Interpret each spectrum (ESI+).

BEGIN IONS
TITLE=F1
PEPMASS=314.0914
97.0277 140 C5H5O2+
105.0331 60 C7H5O+
123.0803 32
136.0610 999
137.0605 48
149.0581 122
164.0564 126 C6H6N5O+
165.0614 28
178.0726 47
216.1232 74 C11H14N5+
END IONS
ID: C11H16N5O4S+; most likely C11H15N5O4S as [M+H]+. No structure assigned. Class: 5'-deoxyribonucleosides. Confidence 0.85. Retention time: 0.3 min.
Possible structures for C11H15N5O4S [M+H]+ (probability): 5'-Deoxy-5'-(methylsulfinyl)adenosine, C[S+]([O-])CC1OC(n2cnc3c(N)ncnc32)C(O)C1O, p=0.30 | not listed, p=0.70

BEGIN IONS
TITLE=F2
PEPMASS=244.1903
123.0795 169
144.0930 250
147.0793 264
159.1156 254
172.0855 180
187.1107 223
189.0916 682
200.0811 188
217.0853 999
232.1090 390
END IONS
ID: No confident formula. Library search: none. Retention time: 3.8 min.

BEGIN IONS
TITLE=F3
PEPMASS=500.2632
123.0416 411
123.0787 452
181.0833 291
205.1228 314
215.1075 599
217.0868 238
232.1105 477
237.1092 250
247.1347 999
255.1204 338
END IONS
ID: No confident formula. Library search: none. Retention time: 4.2 min.

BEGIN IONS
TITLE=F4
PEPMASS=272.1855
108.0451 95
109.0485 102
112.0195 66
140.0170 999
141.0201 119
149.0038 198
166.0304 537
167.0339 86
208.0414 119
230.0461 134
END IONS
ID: Fragments with one fitting formula: 109.0485 C3H9O4+. No confident formula. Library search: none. Retention time: 2.4 min.

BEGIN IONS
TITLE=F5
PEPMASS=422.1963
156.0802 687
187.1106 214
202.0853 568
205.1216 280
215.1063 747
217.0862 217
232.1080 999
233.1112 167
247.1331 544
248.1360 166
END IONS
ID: Fragments with one fitting formula: 156.0802 C11H10N+. No confident formula. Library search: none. Retention time: 4.3 min.

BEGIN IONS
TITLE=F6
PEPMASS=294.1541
123.0773 193
124.0390 700 C6H6NO2+
125.0583 244 C7H9O2+
139.0370 219
141.0537 528 C7H9O3+
161.0671 285
212.1253 224
230.1395 999
258.1317 422 C12H20NO5+
276.1437 192 C12H22NO6+
END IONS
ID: C12H24NO7+; most likely C12H23NO7 as [M+H]+. No structure assigned. Confidence 0.80. Retention time: 0.4 min.

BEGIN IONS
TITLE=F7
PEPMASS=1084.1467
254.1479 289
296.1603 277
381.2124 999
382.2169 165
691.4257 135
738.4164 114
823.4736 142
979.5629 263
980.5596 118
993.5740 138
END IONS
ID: Tentative composition C46H38NO30+. Retention time: 4.7 min.

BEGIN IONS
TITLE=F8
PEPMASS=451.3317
93.0684 67 C7H9+
109.0623 58
109.1001 55 C8H13+
123.0418 58
123.0784 133
135.1147 58
149.0933 49
149.1328 58 C11H17+
175.1223 999 C11H15N2+
176.1212 101
END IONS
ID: Tentative composition C29H43N2O2+. Confidence 0.66. Retention time: 4.5 min.
Possible structures for C29H42N2O2 [M+H]+ (probability): CC1(C2CCC3(C)C2CCC2C4(C)Cc5nccnc5C(C)(C)C4CCC23C)CCC(=O)O1, p=0.40 | not listed, p=0.60

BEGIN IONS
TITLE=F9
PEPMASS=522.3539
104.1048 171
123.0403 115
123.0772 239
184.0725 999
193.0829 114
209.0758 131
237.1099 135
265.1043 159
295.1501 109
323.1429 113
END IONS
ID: Tentative composition C26H53NO7P+. Retention time: 5.1 min.

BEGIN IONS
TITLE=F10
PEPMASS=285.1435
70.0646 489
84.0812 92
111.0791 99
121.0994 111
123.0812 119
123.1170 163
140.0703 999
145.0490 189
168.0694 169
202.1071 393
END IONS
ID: Fragments with one fitting formula: 123.1170 C9H15+, 84.0812 C5H10N+, 70.0646 C4H8N+. Often a marker: 70.0646 (proline immonium); isomers are possible. Formula candidates: C13H21N2O5+ 0.33. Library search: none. Retention time: 2.7 min.

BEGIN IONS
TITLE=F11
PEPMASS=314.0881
105.0330 135 C7H5O+ benzoyl
106.0391 999 C5H4N3+
108.0560 302 C5H6N3+
120.0430 377 C7H6NO+
124.0495 232 C5H6N3O+
134.0340 146 C6H4N3O+
149.0605 646
177.0396 977 C7H5N4O2+
195.0495 232 C7H7N4O3+
296.0776 748 C14H10N5O3+
END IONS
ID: [M+H]+ of C14H11N5O4, probably 4-[(2,4-dioxo-1H-pteridin-6-yl)methylamino]benzoic acid, O=C(O)c1ccc(NCc2cnc3[nH]c(=O)[nH]c(=O)c3n2)cc1. Class: Pteridines and derivatives. Confidence 0.72. Retention time: 2.5 min.
Possible structures for C14H11N5O4 [M+H]+ (probability): 4-[(2,4-dioxo-1H-pteridin-6-yl)methylamino]benzoic acid, O=C(O)c1ccc(NCc2cnc3[nH]c(=O)[nH]c(=O)c3n2)cc1, p=0.72 | not listed, p=0.28

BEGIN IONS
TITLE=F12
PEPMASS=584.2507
123.0400 148
123.0789 207
137.0582 166
148.0381 260 C8H6NO2+
181.0815 162
202.0496 266 C11H8NO3+
209.0770 181
279.1147 139 C22H15+
386.1771 140 C18H28NO8+
584.2506 999 C31H38NO10+ precursor
END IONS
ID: Tentatively Pyripyropene A, CC(=O)OCC1(C)C(OC(C)=O)CCC2(C)C1CC(OC(C)=O)C1(C)Oc3cc(-c4cccnc4)oc(=O)c3C(O)C21 (C31H37NO10, [M+H]+). Confidence 0.58. Retention time: 4.2 min.
Possible structures for C31H37NO10 [M+H]+ (probability): Pyripyropene A, CC(=O)OCC1(C)C(OC(C)=O)CCC2(C)C1CC(OC(C)=O)C1(C)Oc3cc(-c4cccnc4)oc(=O)c3C(O)C21, p=0.58 | not listed, p=0.42

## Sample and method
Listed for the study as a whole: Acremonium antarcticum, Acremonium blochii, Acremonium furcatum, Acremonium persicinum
MS platform: impact HD
Preparation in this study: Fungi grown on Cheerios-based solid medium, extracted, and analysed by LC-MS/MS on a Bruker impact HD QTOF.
Sample: medium: Cheerios-based medium; material: fungal culture extract
Title: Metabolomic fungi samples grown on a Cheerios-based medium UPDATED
